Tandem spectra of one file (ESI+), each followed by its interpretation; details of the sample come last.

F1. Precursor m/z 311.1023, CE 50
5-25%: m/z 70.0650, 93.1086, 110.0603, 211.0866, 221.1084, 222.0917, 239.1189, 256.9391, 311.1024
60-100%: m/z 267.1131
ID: C17H15N2O4+; most likely C17H14N2O4 as [M+H]+. No structure assigned. RT 5.6 min.
Assigned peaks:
  m/z 311.1024 precursor
  m/z 267.1131 C16H15N2O2+
  m/z 222.0917 C15H12NO+
  m/z 211.0866 C13H11N2O+
  m/z 110.0603 C6H8NO+
  m/z 70.0650 C4H8N+

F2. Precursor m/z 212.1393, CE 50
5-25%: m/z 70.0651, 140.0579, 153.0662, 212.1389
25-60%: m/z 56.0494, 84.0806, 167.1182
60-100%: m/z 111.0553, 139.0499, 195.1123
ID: C10H18N3O2+; most likely C10H17N3O2 as [M+H]+. No structure assigned. RT 5.6 min.
Assigned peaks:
  m/z 212.1389 precursor
  m/z 195.1123 C10H15N2O2+
  m/z 167.1182 C9H15N2O+
  m/z 153.0662 C7H9N2O2+
  m/z 140.0579 C6H8N2O2+•
  m/z 139.0499 C6H7N2O2+
  m/z 111.0553 C5H7N2O+
  m/z 84.0806 C5H10N+
  m/z 70.0651 C4H8N+
  m/z 56.0494 C3H6N+

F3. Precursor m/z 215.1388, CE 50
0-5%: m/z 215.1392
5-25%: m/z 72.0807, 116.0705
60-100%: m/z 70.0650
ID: [M+H]+ of C10H18N2O3; probably H-Pro-Val-OH, CC(C)C(NC(=O)C1CCCN1)C(=O)O or a near isomer. Class: Carboxylic acids and derivatives. RT 5.6 min.
Ranked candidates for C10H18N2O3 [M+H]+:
  H-Pro-Val-OH, CC(C)C(NC(=O)C1CCCN1)C(=O)O: 0.78
  none of these: 0.22
Assigned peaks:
  m/z 215.1392 precursor
  m/z 116.0705 C5H10NO2+
  m/z 72.0807 C4H10N+
  m/z 70.0650 C4H8N+

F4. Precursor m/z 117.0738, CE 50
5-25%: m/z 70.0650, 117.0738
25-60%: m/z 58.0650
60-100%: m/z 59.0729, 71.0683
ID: Likely Proline, O=C(O)C1CCCN1 (C5H9NO2, [M+H]+). What was isolated is the M+1 isotope of that ion. RT 5.6 min.

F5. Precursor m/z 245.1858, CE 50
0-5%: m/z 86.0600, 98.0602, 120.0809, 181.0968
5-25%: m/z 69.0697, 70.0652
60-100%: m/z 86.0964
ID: [M+H]+ of C12H24N2O3; a weak lead is H-Leu-Ile-OH, CCC(C)C(NC(=O)C(N)CC(C)C)C(=O)O or something close to it. RT 5.6 min.
Assigned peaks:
  m/z 86.0964 C5H12N+
  m/z 70.0652 C4H8N+
  m/z 69.0697 C5H9+

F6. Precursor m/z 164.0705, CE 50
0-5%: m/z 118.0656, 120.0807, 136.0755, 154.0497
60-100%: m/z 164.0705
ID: C9H10NO2+; most likely C9H9NO2 as [M+H]+. No structure assigned. RT 5.6 min.
Assigned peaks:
  m/z 164.0705 precursor
  m/z 136.0755 C8H10NO+
  m/z 120.0807 C8H10N+
  m/z 118.0656 C8H8N+

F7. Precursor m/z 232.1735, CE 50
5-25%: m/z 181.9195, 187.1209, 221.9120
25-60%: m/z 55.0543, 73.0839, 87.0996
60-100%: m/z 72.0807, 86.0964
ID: [M+H]+ of C11H22N2O3; a weak lead is ValylIsoleucine, CCC(C)C(NC(=O)C(N)C(C)C)C(=O)O or something close to it. What was isolated is the M+1 isotope of that ion. RT 5.6 min.

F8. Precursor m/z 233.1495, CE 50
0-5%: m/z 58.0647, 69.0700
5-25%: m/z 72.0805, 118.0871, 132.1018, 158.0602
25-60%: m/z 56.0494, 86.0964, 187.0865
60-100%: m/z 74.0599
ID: C10H21N2O4+; most likely C10H20N2O4 as [M+H]+. No structure assigned. RT 5.6 min.
Ranked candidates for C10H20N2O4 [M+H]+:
  Threonylleucine, CC(C)CC(NC(=O)C(N)C(C)O)C(=O)O: 0.30
  Thr-Ile, CCC(C)C(NC(=O)C(N)C(C)O)C(=O)O: 0.10
  none of these: 0.60
Assigned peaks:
  m/z 132.1018 C6H14NO2+
  m/z 118.0871 C5H12NO2+
  m/z 86.0964 C5H12N+
  m/z 74.0599 C3H8NO+
  m/z 72.0805 C4H10N+
  m/z 69.0700 C5H9+
  m/z 58.0647 C3H8N+
  m/z 56.0494 C3H6N+

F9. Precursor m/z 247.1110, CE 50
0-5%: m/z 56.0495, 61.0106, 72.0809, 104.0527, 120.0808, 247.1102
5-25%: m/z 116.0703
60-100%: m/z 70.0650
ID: [M+H]+ of C10H18N2O3S; probably Methionylproline, CSCCC(N)C(=O)N1CCCC1C(=O)O or a near isomer. RT 5.6 min.
Ranked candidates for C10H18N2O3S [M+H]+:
  Methionylproline, CSCCC(N)C(=O)N1CCCC1C(=O)O: 0.73
  Prolyl-Methionine, CSCCC(NC(=O)C1CCCN1)C(=O)O: 0.04
  none of these: 0.23
Assigned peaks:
  m/z 247.1102 precursor
  m/z 116.0703 C5H10NO2+
  m/z 70.0650 C4H8N+
  m/z 56.0495 C3H6N+

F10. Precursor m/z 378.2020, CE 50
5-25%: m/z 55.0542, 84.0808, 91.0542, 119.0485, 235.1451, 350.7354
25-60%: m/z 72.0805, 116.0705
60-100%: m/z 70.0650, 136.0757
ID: [M+H]+ of C19H27N3O5; a weak lead is Val-Tyr-Pro, CC(C)C(N)C(=O)NC(Cc1ccc(O)cc1)C(=O)N1CCCC1C(=O)O or something close to it. RT 5.6 min.
Ranked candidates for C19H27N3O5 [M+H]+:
  Val-Tyr-Pro, CC(C)C(N)C(=O)NC(Cc1ccc(O)cc1)C(=O)N1CCCC1C(=O)O: 0.51
  Tyr-Val-Pro, CC(C)C(NC(=O)C(N)Cc1ccc(O)cc1)C(=O)N1CCCC1C(=O)O: 0.05
  none of these: 0.44
Assigned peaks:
  m/z 136.0757 C8H10NO+
  m/z 119.0485 C8H7O+
  m/z 116.0705 C5H10NO2+
  m/z 91.0542 C7H7+
  m/z 84.0808 C5H10N+
  m/z 72.0805 C4H10N+
  m/z 70.0650 C4H8N+
  m/z 55.0542 C4H7+

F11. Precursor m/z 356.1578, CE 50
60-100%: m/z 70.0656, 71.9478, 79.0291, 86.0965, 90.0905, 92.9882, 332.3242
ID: C14H27KN3O5+; most likely C14H27N3O5 as [M+K]+. No structure assigned. Another ion of the same compound would help confirm this. RT 5.6 min.
Assigned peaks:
  m/z 90.0905 C4H12NO+
  m/z 86.0965 C5H12N+
  m/z 79.0291 C4H3N2+
  m/z 70.0656 C4H8N+

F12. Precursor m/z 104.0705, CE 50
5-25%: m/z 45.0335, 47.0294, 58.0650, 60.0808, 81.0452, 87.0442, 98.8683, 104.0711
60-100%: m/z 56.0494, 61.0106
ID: C4H10NO2+; most likely C4H9NO2 as [M+H]+. No structure assigned. RT 5.6 min.
Ranked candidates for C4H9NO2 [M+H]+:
  (3-aminooxetan-3-yl)methanol, NC1(CO)COC1: 0.11
  none of these: 0.89
Assigned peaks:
  m/z 104.0711 precursor
  m/z 87.0442 C4H7O2+
  m/z 60.0808 C3H10N+
  m/z 58.0650 C3H8N+
  m/z 56.0494 C3H6N+
  m/z 45.0335 C2H5O+

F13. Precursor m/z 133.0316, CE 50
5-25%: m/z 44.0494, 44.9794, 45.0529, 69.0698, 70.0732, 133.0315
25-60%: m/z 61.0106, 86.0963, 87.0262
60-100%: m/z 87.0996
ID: Neutral losses: CH2O2 to 87.0262. By mass alone: 69.0698 C5H9+. The spectrum may be mixed. RT 5.6 min.

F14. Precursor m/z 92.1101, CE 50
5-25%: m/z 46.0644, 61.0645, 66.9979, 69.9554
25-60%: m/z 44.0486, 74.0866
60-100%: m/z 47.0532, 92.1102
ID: Neutral losses: C2H7N to 47.0532. RT 5.6 min.

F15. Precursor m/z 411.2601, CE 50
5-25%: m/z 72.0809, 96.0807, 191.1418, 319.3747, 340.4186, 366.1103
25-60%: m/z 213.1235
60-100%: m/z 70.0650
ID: By mass alone: 96.0807 C6H10N+, 72.0809 C4H10N+, 70.0650 C4H8N+. Often a marker: 70.0650 (proline immonium); isomers are possible. RT 5.6 min.

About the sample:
Species: Escherichia coli
Acquired on: Thermo Orbitrap Exploris 240
Material: culture supernatant
Strain: clinical isolate
Dose: 4x MIC
Time: 4 h
Dataset: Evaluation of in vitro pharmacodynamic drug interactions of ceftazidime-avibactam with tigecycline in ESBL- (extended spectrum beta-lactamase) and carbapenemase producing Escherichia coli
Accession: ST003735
